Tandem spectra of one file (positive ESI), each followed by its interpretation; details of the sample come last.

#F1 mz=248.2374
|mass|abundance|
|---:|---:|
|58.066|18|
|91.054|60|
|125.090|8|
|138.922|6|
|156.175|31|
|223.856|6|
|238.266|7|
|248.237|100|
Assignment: Likely Benzyl-dimethyl-octylammonium, CCCCCCCC[N+](C)(C)Cc1ccccc1 (C17H30N, [M]+). Likely class: Benzene and substituted derivatives. Confidence 0.75. tR 4.8 min.
Chance of each structure for C17H30N [M]+: Benzyl-dimethyl-octylammonium, CCCCCCCC[N+](C)(C)Cc1ccccc1: 75%; other: 25%

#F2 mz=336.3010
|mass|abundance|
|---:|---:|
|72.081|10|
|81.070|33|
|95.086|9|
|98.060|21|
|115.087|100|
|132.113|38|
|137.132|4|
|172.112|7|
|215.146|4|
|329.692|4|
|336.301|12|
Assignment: Low-mass fragments fit 132.113 C5H14N3O+, 115.087 C5H11N2O+, 81.070 C6H9+. Candidate ion formulas, none certain: C20H38N3O+ (91% of fragment height). If right, neutral C20H37N3O, [M+H]+. tR 4.9 min.

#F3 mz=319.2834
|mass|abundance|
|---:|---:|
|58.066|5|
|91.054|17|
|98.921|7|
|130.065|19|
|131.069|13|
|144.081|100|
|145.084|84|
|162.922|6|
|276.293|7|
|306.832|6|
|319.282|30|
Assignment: Low-mass fragments fit 91.054 C7H7+, 58.066 C3H8N+. Commonly read as 91.054 (benzyl or tropylium), though other structures fit. tR 4.7 min.

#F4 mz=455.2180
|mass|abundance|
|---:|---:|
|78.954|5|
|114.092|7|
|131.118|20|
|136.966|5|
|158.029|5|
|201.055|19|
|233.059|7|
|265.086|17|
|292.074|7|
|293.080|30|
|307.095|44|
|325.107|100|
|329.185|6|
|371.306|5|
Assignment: Best ion formula, uncertain: C25H31N2O6+. Confidence 0.56. tR 4.1 min.
Chance of each structure for C25H30N2O6 [M+H]+: COc1ccc(-c2c(C)oc3c(CN4CCN(CCO)CC4)c(O)ccc3c2=O)cc1OC: 29%; COc1cccc(C=C2Oc3c(CN4CCN(CCO)CC4)c(O)cc(C)c3C2=O)c1OC: 12%; COc1ccc(OC)c(-c2c(C)c3ccc(O)c(CN4CCN(CCO)CC4)c3oc2=O)c1: 4%; COc1ccc(C=C2Oc3c(CN4CCN(CCO)CC4)c(O)cc(C)c3C2=O)cc1OC: 4%; other: 51%

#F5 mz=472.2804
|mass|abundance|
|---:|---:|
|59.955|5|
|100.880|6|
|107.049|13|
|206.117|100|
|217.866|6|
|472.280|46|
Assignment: Best ion formula, uncertain: C26H38N3O5+. Confidence 0.51. tR 4.0 min.

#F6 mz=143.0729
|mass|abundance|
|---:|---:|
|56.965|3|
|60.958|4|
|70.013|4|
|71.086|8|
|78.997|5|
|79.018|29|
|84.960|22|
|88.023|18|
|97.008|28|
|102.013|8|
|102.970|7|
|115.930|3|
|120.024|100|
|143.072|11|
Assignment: No annotation. tR 4.2 min.

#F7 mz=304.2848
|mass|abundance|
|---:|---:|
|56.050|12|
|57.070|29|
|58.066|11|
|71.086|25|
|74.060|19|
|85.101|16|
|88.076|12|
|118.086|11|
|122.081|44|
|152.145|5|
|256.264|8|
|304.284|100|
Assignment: Likely formula C17H37NO3 ([M+H]+, ion C17H38NO3+). Likely class: Organonitrogen compounds. Confidence 0.83. tR 5.2 min.
Chance of each structure for C17H37NO3 [M+H]+: N,N-bis(2-hydroxyethyl)tridecan-1-amine oxide, CCCCCCCCCCCCC[N+]([O-])(CCO)CCO: 49%; other: 51%

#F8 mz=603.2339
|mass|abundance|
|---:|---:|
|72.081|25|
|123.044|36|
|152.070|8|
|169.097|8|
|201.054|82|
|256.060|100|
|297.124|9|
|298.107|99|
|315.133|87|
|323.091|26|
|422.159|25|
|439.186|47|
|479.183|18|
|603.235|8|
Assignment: Low-mass fragments fit 169.097 C8H13N2O2+, 123.044 C7H7O2+, 72.081 C4H10N+. Candidate ion formulas, none certain: C33H35N2O9+ (96% of fragment height). tR 3.9 min.

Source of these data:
Source given for the study: environmental samples
Instrument: Q Exactive
Method: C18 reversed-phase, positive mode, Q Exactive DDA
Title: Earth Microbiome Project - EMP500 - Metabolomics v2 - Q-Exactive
